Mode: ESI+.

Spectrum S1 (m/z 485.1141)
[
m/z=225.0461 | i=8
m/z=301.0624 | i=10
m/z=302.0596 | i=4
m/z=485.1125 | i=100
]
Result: Ion formula probably C23H21F3N2NaO3S+. Another ion of the same compound would help confirm this. Estimated probability 0.89. Observed at 8.3 min.

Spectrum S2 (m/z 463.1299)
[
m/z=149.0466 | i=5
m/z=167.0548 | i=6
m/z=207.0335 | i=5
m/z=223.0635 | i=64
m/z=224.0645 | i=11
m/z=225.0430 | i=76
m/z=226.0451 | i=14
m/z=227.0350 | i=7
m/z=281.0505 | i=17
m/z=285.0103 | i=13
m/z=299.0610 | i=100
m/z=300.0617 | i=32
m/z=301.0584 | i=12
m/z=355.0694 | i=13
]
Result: Unassigned. Observed at 8.3 min.

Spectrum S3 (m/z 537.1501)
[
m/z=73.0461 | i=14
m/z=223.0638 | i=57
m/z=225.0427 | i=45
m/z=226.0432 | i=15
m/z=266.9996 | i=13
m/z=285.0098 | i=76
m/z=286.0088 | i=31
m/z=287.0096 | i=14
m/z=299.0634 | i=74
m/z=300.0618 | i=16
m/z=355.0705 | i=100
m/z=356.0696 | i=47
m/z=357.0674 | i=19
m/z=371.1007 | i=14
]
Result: Reads as siloxane background ion. Estimated probability 0.95. Observed at 9.0 min.

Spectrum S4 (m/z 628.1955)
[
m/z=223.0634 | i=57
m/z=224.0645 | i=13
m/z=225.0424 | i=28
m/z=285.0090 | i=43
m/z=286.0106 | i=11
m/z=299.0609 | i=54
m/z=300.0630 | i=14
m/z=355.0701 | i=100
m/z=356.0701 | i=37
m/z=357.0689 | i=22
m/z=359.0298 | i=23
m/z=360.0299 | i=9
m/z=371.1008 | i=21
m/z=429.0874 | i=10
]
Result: Reads as siloxane background ion. Estimated probability 0.95. Observed at 9.6 min.

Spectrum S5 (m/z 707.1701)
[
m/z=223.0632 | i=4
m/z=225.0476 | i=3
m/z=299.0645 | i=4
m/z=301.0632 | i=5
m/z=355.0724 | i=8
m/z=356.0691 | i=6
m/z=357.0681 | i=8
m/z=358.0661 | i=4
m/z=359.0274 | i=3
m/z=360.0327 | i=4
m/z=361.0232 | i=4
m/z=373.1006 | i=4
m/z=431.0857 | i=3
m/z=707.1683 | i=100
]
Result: Reads as siloxane background ion. This scan alone may not settle the call. Estimated probability 0.93. Observed at 10.0 min.

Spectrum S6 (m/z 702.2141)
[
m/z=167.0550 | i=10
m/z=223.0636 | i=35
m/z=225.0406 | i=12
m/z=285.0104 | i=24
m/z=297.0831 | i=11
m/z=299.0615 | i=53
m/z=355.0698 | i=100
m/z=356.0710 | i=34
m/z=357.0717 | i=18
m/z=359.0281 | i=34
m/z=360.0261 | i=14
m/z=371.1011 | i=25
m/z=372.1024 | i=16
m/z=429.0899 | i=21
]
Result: Reads as siloxane background ion. Estimated probability 0.95. Observed at 10.0 min.

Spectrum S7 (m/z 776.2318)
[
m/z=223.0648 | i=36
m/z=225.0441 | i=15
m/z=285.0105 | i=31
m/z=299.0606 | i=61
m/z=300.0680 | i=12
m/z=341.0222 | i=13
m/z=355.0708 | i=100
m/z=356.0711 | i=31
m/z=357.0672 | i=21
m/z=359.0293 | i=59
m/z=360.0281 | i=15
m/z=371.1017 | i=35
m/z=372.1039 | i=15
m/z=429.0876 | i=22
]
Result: Reads as siloxane background ion. Estimated probability 0.95. Observed at 10.5 min.

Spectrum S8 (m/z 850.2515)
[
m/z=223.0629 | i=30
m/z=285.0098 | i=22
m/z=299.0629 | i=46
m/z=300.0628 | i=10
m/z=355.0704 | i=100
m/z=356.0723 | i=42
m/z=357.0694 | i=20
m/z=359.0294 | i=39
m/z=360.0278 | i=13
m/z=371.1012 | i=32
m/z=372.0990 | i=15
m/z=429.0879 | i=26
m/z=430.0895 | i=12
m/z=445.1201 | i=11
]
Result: Reads as siloxane background ion. Estimated probability 0.95. Observed at 11.0 min.

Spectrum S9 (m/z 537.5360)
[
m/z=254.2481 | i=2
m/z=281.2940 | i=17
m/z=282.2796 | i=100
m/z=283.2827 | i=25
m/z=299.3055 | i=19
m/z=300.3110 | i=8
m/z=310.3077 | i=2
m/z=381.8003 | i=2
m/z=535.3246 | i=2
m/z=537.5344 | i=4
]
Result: Tentatively N-[2-(hexadecanoylamino)ethyl]hexadecanamide, CCCCCCCCCCCCCCCC(=O)NCCNC(=O)CCCCCCCCCCCCCCC or a related isomer (C34H68N2O2, [M+H]+). Class: Fatty Acyls. Estimated probability 0.68. Observed at 12.0 min.
Fragment ions: 537.5344 C34H69N2O2+ (precursor) | 299.3055 C18H39N2O+ | 282.2796 C18H36NO+ | 281.2940 C18H37N2+
Ranked candidates for C34H68N2O2 [M+H]+: N-[2-(hexadecanoylamino)ethyl]hexadecanamide, CCCCCCCCCCCCCCCC(=O)NCCNC(=O)CCCCCCCCCCCCCCC 68% | other 32%

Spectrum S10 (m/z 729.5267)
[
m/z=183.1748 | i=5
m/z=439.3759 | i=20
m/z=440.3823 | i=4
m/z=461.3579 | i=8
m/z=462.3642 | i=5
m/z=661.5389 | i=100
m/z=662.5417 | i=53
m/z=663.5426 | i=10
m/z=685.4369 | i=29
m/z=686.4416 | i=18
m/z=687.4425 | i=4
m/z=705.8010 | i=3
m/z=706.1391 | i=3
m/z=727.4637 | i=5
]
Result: Tentative formulas, best first: C42H74NaO8+, score 0.17. Observed at 12.1 min.

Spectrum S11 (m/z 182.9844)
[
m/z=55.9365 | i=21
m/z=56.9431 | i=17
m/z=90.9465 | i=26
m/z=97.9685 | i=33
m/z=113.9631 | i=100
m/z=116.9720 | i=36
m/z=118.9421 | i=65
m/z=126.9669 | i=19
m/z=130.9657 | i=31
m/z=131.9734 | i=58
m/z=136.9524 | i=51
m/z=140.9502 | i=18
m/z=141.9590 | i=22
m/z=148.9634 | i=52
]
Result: Reads as inorganic or metal-containing ion. Estimated probability 0.80. Observed at 13.4 min.

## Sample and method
MS platform: maXis
Run type: blank
Method: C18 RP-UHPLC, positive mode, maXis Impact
Study: GFOP - Food - Plate23 candy complex
